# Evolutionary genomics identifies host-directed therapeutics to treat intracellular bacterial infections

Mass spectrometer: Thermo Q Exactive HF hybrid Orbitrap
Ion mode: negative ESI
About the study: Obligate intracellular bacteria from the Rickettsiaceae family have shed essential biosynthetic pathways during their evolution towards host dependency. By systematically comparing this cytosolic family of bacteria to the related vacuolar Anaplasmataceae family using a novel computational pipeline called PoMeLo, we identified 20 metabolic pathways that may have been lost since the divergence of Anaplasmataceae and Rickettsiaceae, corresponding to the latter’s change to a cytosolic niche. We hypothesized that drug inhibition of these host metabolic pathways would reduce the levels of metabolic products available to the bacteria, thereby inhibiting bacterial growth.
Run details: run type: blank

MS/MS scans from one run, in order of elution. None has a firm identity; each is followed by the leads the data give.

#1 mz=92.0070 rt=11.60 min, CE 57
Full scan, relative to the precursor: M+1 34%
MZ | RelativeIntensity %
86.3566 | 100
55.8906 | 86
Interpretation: Ion formula probably C2H3O4-. The selected precursor is its M+1 isotope peak.

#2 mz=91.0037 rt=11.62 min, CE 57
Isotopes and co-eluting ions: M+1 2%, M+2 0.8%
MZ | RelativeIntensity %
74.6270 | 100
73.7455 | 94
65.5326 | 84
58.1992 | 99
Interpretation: Ion formula probably C2H3O4-. A better scan would help confirm this. Much of the strong signal is not assigned to this ion.

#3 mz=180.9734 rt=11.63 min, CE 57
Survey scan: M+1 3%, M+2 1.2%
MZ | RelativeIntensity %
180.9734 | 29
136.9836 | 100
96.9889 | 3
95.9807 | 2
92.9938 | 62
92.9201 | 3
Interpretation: Likely inorganic or metal-containing ion. (p = 0.80)
